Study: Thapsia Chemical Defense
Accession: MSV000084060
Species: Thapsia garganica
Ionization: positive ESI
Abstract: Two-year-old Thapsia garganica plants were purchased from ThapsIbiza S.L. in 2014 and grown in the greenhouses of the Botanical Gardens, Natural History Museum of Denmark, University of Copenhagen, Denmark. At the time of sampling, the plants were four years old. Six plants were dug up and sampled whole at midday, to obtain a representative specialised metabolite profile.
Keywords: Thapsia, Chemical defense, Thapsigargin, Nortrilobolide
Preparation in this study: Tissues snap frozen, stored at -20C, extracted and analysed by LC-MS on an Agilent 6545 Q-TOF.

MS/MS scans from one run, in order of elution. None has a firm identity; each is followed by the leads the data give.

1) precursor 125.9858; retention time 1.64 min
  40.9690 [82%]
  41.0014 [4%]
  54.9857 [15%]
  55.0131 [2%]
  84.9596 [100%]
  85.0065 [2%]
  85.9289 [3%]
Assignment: Likely inorganic or metal-containing ion.

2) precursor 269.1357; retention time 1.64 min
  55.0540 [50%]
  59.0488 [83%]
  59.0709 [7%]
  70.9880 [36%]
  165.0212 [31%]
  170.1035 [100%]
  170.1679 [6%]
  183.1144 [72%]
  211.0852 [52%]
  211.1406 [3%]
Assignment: Best ion formula, uncertain: C12H22NaO5+. This ion alone may not settle the call.

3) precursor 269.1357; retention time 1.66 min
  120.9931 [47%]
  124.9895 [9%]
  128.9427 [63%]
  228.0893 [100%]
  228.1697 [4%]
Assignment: Best ion formula, uncertain: C12H22NaO5+. This ion alone may not settle the call. Much of the strong signal is not assigned to this ion.

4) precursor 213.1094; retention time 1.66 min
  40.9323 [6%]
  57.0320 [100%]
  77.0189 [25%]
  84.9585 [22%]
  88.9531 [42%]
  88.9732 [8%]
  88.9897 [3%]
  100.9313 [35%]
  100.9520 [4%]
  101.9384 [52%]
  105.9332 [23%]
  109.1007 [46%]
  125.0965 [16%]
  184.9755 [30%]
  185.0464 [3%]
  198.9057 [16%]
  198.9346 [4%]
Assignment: Best ion formula, uncertain: C9H18NaO4+. The call may need more than this one scan. Much of the strong signal is not assigned to this ion.

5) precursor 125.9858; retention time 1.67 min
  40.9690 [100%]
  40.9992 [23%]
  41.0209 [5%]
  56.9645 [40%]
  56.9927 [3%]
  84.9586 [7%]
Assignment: Likely inorganic or metal-containing ion.

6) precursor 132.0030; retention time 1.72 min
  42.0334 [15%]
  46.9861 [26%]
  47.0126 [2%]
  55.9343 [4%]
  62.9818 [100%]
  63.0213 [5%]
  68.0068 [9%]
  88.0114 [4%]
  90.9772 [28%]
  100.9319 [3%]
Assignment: Likely inorganic or metal-containing ion.

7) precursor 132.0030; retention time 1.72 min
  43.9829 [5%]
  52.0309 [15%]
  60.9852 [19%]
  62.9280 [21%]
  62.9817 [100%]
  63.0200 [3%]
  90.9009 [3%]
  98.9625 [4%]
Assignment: Likely inorganic or metal-containing ion.

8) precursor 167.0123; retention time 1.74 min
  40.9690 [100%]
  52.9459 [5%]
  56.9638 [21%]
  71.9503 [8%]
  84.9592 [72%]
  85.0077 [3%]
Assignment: Likely inorganic or metal-containing ion.
